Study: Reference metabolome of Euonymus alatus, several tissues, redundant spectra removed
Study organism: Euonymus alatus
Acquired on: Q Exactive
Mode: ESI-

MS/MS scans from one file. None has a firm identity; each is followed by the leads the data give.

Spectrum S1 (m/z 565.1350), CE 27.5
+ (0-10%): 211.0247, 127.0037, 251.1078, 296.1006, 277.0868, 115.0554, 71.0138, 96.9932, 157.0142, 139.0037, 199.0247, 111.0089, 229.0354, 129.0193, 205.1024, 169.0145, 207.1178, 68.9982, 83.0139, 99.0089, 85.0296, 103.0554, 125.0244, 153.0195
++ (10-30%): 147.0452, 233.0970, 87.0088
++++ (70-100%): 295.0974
Tentative formulas, best first: C29H25O12-, score 0.79. The first would be C29H26O12 as [M-H]-. Under C29H25O12-: assigned ions: 295.0974 C18H15O4-, 277.0868 C18H13O3-, 251.1078 C17H15O2-, 233.0970 C17H13O-, 211.0247 C9H7O6-, 199.0247 C8H7O6-, 157.0142 C6H5O5-, 147.0452 C9H7O2-, 127.0037 C5H3O4-, 115.0554 C9H7-, 96.9932 C4HO3-, 87.0088 C3H3O3-, 71.0138 C3H3O2-.

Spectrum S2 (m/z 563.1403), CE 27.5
+ (0-10%): 256.0351, 229.0503, 59.0137, 257.0450, 89.0242, 149.0456, 228.0385, 211.0402, 151.0038, 107.0139, 101.0243, 399.0721, 163.0036, 178.9985, 239.0345, 329.1402, 131.0350, 132.0218, 283.0251, 286.0435
++ (10-30%): 285.0393
+++ (30-70%): 255.0297, 227.0348 [C13H7O4-]
++++ (70-100%): 284.0324 [C15H8O6-•], 563.1402 [precursor]
[M-H]- of C26H28O14; a weak lead is CC1OC(OC2C(Oc3c(-c4ccc(O)cc4)oc4cc(O)cc(O)c4c3=O)OCC(O)C2O)C(O)C(O)C1O or something close to it.
Ranked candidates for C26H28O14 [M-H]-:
Artabotryside B, CC1OC(OC2C(Oc3c(-c4ccc(O)cc4)oc4cc(O)cc(O)c4c3=O)OC(CO)C2O)C(O)C(O)C1O, p=0.30
CC1OC(OC2C(Oc3c(-c4ccc(O)cc4)oc4cc(O)cc(O)c4c3=O)OCC(O)C2O)C(O)C(O)C1O, p=0.08
none of these, p=0.62

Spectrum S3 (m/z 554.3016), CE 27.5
+ (0-10%): 78.9590, 280.2360, 242.0797, 505.3123, 168.0427, 224.0693
++ (10-30%): 504.3097
++++ (70-100%): 279.2328 [C18H31O2-]
Likely the lipid LPC 18:2 (C26H50NO7P, [M+Cl]-).

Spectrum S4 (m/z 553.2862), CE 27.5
+ (0-10%): 391.1969, 436.2628, 101.0258, 61.9893, 85.0308, 493.2641, 417.2487, 73.0306 [C3H5O2-], 113.0247, 511.2759, 89.0258, 127.1130, 75.0099, 96.9616, 59.0114, 87.0101, 135.0301, 509.2216, 349.1869, 71.0106, 83.0152, 152.0735, 446.1710
++ (10-30%): 273.2071 [C15H29O4-], 59.0148 [C2H3O2-], 71.0150 [C3H3O2-]
+++ (30-70%): 553.2859 [precursor]
++++ (70-100%): 435.2597 [C21H39O9-]
Tentative composition C25H45O13-.

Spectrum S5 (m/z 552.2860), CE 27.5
+ (0-10%): 503.2965, 278.2205, 168.0429, 253.2175 [C16H29O2-], 152.9959, 61.9883, 59.0138, 242.0800, 478.2948
++ (10-30%): 224.0692 [C7H15NO5P-]
+++ (30-70%): 78.9590
++++ (70-100%): 277.2170, 502.2938
Tentative composition C26H48ClNO7P-. Class: Glycerophospholipids.

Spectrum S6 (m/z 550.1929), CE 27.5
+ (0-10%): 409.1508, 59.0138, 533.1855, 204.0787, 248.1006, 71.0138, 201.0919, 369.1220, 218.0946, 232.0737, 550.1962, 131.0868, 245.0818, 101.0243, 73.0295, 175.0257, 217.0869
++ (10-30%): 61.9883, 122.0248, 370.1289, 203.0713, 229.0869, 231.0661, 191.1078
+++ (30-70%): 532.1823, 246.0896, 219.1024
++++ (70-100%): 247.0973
Precursor loses H2O to 532.1823, C6H12O6 to 370.1289. Low-mass fragments fit 59.0138 C2H3O2-.

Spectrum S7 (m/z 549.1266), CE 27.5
+ (0-10%): 341.1030 [C19H17O6-], 85.0296 [C4H5O2-], 149.0242 [C8H5O3-], 178.0274, 113.0246 [C5H5O3-], 102.9862, 504.2166, 55.0187 [C3H3O-], 119.0349 [C4H7O4-], 149.0610 [C9H9O2-], 299.1477, 79.0189 [C5H3O-], 95.0140 [C5H3O2-]
++ (10-30%): 99.0089 [C4H3O3-], 97.0295 [C5H5O2-], 165.0557 [C9H9O3-], 505.2189, 134.0372 [C8H6O2-•], 71.0138 [C3H3O2-], 150.0323 [C8H6O3-•], 195.0663 [C10H11O4-], 141.0195 [C6H5O4-], 89.0245 [C3H5O3-], 101.0244 [C4H5O3-]
+++ (30-70%): 193.0506 [C10H9O4-], 59.0138 [C2H3O2-]
++++ (70-100%): 69.0346 [C4H5O-], 185.0091 [C7H5O6-]
Tentative composition C25H25O14-.

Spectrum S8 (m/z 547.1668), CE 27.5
+ (0-10%): 137.0243 [C7H5O3-], 71.0139 [C3H3O2-], 89.0244 [C3H5O3-], 61.9883, 194.0536, 101.0246, 139.0404, 96.9600, 113.0244, 119.0352, 116.9288, 179.0561, 135.0303, 85.0300, 179.0308, 529.1859, 73.0296, 70.9409, 87.0089, 117.0194, 121.0300
++ (10-30%): 547.1646 [precursor], 149.0609 [C9H9O2-], 429.1398, 59.0138 [C2H3O2-]
+++ (30-70%): 134.0375 [C8H6O2-•], 178.0271 [C9H6O4-•]
++++ (70-100%): 193.0505 [C10H9O4-]
C23H31O15-; most likely C23H32O15 as [M-H]-. No structure assigned.

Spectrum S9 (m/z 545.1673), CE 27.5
+ (0-10%): 385.2230, 61.9883, 251.1105, 72.9931 [C2HO3-], 147.0452 [C9H7O2-], 85.0296 [C4H5O2-], 233.0970 [C17H13O-], 383.1160 [C21H19O7-], 277.0864, 143.0350, 161.0455, 235.1341, 251.1647, 87.0088, 75.0089, 73.0294, 457.1551, 267.0733, 545.1682 [precursor]
++ (10-30%): 71.0138 [C3H3O2-], 295.0977 [C18H15O4-], 101.0245 [C4H5O3-], 119.0351 [C4H7O4-], 179.0562 [C6H11O6-], 113.0245 [C5H5O3-]
+++ (30-70%): 59.0138 [C2H3O2-], 89.0245 [C3H5O3-]
++++ (70-100%): 105.0194 [C3H5O4-]
C27H29O12-; most likely C27H30O12 as [M-H]-. No structure assigned.

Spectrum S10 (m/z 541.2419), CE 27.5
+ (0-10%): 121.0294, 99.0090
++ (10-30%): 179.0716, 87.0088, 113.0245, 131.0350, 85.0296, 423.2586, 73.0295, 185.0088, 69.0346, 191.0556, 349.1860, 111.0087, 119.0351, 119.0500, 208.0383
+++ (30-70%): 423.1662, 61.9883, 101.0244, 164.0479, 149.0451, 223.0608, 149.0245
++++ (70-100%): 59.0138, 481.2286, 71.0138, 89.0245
Low-mass fragments fit 113.0245 C5H5O3-, 111.0087 C5H3O3-, 101.0244 C4H5O3-, 99.0090 C4H3O3-, 89.0245 C3H5O3-, 87.0088 C3H3O3-, 85.0296 C4H5O2-, 73.0295 C3H5O2-, 71.0138 C3H3O2-, 69.0346 C4H5O-, 59.0138 C2H3O2-. Possible markers: 113.0245 (hexuronic acid or hexose fragment), 89.0245 (lactate).

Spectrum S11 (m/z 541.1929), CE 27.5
+ (0-10%): 96.9597, 72.9930 [C2HO3-], 69.0343 [C4H5O-], 181.0518 [C9H9O4-], 73.0294 [C3H5O2-]
++ (10-30%): 101.0243 [C4H5O3-], 75.0087 [C2H3O3-], 119.0349 [C4H7O4-], 268.0734, 136.0163 [C7H4O3-•], 70.0531, 237.0558 [C15H9O3-], 85.0293 [C4H5O2-], 165.0554 [C9H9O3-], 179.0564 [C6H11O6-], 70.0571, 125.0244 [C6H5O3-], 252.0764, 253.0497, 185.0090 [C7H5O6-], 88.9876 [C2HO4-], 113.0251 [C5H5O3-]
+++ (30-70%): 89.0245 [C3H5O3-], 283.0972, 71.0139 [C3H3O2-], 151.0398 [C8H7O3-]
++++ (70-100%): 61.9884, 59.0138 [C2H3O2-]
Composition C25H33O13-; not identified further.

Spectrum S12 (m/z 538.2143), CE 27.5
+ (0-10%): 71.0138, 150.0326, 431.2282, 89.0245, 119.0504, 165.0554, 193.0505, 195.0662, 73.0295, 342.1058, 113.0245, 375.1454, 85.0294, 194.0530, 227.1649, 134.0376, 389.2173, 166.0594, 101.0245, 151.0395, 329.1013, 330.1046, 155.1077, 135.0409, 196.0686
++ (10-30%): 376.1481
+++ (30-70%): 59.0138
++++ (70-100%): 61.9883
Low-mass fragments fit 89.0245 C3H5O3-, 71.0138 C3H3O2-, 59.0138 C2H3O2-.

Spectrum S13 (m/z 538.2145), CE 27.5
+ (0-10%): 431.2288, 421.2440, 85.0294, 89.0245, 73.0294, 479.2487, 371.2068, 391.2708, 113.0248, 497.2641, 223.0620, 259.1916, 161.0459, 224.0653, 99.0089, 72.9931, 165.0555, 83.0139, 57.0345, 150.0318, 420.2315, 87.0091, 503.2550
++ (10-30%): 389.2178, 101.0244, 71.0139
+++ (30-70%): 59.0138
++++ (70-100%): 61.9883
Low-mass fragments fit 101.0244 C4H5O3-, 71.0139 C3H3O2-, 59.0138 C2H3O2-.

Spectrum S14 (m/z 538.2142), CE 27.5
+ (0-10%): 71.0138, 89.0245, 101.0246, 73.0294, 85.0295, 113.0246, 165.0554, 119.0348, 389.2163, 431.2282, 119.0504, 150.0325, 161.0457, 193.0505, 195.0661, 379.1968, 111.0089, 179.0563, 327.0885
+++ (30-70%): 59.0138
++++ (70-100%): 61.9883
Low-mass fragments fit 71.0138 C3H3O2-, 59.0138 C2H3O2-.

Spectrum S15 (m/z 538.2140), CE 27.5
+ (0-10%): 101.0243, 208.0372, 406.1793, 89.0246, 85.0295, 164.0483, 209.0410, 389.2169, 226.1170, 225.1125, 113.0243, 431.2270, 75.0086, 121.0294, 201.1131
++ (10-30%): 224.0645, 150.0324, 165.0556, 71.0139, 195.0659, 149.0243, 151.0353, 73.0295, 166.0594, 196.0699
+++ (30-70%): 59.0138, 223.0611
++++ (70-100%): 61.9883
Low-mass fragments fit 113.0243 C5H5O3-, 101.0243 C4H5O3-, 89.0246 C3H5O3-, 85.0295 C4H5O2-, 75.0086 C2H3O3-, 73.0295 C3H5O2-, 71.0139 C3H3O2-, 59.0138 C2H3O2-.
